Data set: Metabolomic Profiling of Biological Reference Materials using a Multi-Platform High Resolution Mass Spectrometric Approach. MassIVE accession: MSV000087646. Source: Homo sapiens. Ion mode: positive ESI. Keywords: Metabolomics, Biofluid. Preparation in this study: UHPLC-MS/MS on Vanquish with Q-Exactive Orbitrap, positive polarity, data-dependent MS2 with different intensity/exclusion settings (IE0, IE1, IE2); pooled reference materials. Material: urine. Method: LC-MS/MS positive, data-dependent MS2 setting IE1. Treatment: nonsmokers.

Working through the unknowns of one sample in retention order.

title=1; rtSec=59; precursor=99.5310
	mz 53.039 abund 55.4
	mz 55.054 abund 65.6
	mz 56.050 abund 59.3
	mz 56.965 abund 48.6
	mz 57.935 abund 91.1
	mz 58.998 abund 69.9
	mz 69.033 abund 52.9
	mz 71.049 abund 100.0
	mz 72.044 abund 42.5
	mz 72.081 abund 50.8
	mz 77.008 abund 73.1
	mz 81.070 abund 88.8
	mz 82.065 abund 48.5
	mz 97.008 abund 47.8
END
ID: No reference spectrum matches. No confident formula.

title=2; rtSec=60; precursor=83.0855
	mz 55.055 abund 100.0 C4H7+
	mz 56.050 abund 8.0
	mz 58.087 abund 4.6
	mz 59.999 abund 5.5
	mz 71.029 abund 17.5
	mz 72.028 abund 9.0
	mz 72.935 abund 4.9
	mz 83.085 abund 10.4 precursor
END
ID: Ion formula C6H11+; adduct and structure open. A better scan would help confirm this. (p = 0.98).
Structure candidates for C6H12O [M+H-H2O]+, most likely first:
  33% 3-Hexen-1-ol, CCC=CCCO
  7% 1-hexen-3-ol, C=CC(O)CCC
  6% Cyclohexanol, OC1CCCCC1
  54% other

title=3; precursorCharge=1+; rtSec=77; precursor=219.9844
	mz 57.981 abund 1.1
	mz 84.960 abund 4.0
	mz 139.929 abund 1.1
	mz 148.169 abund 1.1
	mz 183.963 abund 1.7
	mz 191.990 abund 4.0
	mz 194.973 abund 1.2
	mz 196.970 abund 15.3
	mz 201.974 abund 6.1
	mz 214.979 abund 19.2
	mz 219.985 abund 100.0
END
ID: Reads as inorganic or metal-containing ion. (p = 0.80)

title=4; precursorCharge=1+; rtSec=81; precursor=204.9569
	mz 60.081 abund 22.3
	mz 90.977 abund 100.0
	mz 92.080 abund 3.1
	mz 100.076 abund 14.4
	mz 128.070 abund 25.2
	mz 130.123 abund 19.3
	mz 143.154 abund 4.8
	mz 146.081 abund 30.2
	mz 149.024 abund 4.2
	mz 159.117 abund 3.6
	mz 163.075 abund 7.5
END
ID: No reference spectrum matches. No confident formula.

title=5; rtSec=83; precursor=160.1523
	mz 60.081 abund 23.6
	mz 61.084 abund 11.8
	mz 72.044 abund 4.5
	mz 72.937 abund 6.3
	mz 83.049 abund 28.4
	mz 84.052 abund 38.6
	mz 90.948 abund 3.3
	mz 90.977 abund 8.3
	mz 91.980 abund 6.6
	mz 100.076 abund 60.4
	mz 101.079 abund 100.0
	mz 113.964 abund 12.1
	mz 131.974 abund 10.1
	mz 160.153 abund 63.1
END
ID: Ion formula C8H19N2O+; adduct and structure open. The selected precursor is its M+1 isotope peak.

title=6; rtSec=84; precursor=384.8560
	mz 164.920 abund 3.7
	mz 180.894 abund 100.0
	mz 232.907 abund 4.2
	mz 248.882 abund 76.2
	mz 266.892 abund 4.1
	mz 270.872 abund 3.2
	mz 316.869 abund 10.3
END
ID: Reads as inorganic or metal-containing ion. (p = 0.80)

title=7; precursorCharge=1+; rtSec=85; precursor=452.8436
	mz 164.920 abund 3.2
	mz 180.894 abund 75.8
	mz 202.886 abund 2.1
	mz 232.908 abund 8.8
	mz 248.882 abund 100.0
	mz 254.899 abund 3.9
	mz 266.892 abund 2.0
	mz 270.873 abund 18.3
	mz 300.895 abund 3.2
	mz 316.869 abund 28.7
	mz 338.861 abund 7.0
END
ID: Reads as inorganic or metal-containing ion. (p = 0.80)

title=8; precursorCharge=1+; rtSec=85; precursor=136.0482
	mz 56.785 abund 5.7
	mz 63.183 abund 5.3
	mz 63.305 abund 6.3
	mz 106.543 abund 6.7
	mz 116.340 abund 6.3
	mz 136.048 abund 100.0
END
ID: Reads as inorganic or metal-containing ion. A better scan would help confirm this. (p = 0.75)

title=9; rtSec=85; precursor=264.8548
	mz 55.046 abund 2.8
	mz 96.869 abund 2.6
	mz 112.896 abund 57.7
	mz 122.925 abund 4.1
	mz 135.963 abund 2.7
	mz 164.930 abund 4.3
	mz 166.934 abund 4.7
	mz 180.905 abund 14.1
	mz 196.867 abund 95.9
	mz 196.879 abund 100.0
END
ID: Reads as inorganic or metal-containing ion. (p = 0.65)

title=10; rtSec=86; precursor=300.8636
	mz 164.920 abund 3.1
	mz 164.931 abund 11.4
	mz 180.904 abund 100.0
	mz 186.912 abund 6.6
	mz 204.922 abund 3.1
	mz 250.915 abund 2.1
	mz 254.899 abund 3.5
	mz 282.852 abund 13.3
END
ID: Reads as inorganic or metal-containing ion. (p = 0.80)

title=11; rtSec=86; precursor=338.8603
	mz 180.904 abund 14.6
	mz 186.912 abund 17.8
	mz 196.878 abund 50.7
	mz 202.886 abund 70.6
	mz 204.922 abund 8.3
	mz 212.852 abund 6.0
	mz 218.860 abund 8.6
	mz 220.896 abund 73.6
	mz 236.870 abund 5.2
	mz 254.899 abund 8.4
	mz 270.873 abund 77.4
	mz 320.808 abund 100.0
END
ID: Reads as inorganic or metal-containing ion. (p = 0.80)

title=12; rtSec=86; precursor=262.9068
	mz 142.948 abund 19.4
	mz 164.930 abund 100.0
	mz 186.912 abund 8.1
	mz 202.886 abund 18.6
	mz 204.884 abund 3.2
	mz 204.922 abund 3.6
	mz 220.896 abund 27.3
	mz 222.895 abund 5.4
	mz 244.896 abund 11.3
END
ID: Reads as inorganic or metal-containing ion. (p = 0.80)

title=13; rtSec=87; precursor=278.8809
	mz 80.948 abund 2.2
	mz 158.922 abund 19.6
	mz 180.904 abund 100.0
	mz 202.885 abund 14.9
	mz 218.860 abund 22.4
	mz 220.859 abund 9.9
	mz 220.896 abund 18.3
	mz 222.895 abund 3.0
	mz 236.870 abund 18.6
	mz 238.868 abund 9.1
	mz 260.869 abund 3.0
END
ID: Reads as inorganic or metal-containing ion. (p = 0.80)

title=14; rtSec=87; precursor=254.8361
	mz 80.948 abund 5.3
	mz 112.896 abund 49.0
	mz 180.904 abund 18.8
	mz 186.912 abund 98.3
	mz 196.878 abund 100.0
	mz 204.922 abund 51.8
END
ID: Reads as inorganic or metal-containing ion. (p = 0.80)

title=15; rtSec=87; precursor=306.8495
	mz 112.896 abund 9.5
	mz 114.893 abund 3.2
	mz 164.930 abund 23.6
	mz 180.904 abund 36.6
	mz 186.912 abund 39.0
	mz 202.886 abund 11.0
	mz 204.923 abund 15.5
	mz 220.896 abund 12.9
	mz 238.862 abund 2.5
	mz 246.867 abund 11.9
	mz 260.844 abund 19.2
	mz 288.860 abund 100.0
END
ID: Reads as inorganic or metal-containing ion. (p = 0.80)

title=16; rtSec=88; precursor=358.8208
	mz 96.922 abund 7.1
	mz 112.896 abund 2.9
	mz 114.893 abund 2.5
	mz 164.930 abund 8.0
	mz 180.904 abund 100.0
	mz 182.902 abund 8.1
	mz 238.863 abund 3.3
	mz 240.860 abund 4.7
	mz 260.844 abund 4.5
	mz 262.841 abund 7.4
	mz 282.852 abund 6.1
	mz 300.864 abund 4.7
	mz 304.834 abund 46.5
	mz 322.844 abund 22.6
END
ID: Reads as inorganic or metal-containing ion. (p = 0.80)

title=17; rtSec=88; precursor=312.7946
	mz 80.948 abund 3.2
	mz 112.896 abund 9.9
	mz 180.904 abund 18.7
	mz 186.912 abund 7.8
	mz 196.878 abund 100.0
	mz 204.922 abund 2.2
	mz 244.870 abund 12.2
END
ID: Reads as inorganic or metal-containing ion. (p = 0.80)

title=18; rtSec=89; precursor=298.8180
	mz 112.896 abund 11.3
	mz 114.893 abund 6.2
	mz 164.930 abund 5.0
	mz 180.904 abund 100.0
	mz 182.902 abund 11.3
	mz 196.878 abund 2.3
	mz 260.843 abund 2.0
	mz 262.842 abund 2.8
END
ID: Reads as inorganic or metal-containing ion. (p = 0.65)

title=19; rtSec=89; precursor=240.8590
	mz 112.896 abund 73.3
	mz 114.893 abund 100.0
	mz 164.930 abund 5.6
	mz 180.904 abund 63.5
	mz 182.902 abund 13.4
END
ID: Reads as inorganic or metal-containing ion. (p = 0.80)

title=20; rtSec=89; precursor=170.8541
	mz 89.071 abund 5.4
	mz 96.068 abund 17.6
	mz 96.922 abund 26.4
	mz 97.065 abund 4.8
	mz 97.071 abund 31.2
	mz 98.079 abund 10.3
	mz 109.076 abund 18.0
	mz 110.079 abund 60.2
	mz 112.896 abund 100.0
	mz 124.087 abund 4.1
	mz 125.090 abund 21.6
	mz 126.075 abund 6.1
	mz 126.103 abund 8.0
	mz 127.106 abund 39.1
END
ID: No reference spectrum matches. No confident formula.

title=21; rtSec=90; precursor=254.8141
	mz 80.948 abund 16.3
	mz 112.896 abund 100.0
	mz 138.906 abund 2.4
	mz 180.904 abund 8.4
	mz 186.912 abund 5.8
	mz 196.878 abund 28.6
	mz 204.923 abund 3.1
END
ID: Reads as inorganic or metal-containing ion. (p = 0.80)

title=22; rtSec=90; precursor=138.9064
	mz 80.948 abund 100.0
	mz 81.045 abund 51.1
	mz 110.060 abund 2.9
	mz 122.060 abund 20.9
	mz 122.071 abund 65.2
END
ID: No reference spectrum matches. No confident formula.

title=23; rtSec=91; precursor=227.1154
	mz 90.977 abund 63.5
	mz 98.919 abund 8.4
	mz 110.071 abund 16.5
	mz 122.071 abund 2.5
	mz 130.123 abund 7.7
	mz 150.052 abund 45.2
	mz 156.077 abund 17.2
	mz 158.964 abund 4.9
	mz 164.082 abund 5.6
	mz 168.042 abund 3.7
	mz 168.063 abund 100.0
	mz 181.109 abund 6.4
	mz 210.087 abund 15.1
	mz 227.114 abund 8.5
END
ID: Ion formula probably C9H20KN2O2+. Another ion of the same compound would help confirm this. Much of the strong signal is not assigned to this ion.

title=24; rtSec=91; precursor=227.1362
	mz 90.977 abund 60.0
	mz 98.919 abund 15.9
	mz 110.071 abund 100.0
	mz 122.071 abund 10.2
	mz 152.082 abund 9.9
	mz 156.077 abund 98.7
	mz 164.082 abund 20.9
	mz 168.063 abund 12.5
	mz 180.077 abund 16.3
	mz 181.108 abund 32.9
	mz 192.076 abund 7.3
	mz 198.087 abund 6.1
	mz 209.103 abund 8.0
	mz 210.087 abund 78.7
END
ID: Ion formula C9H20N2NaO3+; adduct and structure open. Another ion of the same compound would help confirm this.

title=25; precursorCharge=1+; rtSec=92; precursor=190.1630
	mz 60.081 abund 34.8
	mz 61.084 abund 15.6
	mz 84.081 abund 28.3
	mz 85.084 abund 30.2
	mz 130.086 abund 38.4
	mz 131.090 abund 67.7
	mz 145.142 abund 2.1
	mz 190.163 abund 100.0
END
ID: Ion formula C9H21N2O2+; adduct and structure open. The selected precursor is its M+1 isotope peak.

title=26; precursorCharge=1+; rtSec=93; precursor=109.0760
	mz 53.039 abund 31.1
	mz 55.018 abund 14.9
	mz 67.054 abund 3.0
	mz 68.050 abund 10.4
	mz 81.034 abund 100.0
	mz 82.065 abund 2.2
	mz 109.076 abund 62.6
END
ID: Ion formula C6H9N2+; adduct and structure open. Possibly formed in the source.

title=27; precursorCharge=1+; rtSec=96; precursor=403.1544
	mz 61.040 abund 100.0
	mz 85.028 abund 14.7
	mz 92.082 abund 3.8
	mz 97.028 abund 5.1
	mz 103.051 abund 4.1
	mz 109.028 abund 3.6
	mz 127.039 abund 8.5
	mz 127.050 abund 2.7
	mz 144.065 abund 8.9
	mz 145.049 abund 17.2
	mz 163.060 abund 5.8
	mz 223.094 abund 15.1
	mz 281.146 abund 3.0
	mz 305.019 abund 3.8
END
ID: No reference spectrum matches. No confident formula. Small ions: 163.060 C6H11O5+, 144.065 C6H10NO3+, 127.039 C6H7O3+, 97.028 C5H5O2+, 85.028 C4H5O2+.

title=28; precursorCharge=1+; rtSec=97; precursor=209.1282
	mz 80.049 abund 28.3 C5H6N+
	mz 84.081 abund 100.0 C5H10N+
	mz 120.011 abund 4.0
	mz 130.086 abund 91.9 C6H12NO2+
	mz 164.107 abund 3.7
	mz 209.128 abund 45.9 precursor
END
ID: [M]+ of C11H17N2O2; best candidate, uncertain: 2-amino-6-pyridin-1-ium-1-ylhexanoic acid, NC(CCCC[n+]1ccccc1)C(=O)O. Class: Carboxylic acids and derivatives. (p = 0.53).
Structure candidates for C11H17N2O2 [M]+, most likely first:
  53% 2-amino-6-pyridin-1-ium-1-ylhexanoic acid, NC(CCCC[n+]1ccccc1)C(=O)O
  47% other

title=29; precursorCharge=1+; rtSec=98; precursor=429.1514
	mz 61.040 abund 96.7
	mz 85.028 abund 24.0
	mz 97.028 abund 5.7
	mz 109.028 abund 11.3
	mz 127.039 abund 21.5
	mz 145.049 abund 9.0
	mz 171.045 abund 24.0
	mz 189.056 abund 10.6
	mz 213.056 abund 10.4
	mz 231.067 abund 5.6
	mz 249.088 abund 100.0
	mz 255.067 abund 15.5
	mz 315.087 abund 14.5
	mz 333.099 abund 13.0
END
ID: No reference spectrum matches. No confident formula. Precursor loses C6H12O6 to 249.088. Small ions: 145.049 C6H9O4+, 127.039 C6H7O3+, 109.028 C6H5O2+, 97.028 C5H5O2+, 85.028 C4H5O2+.
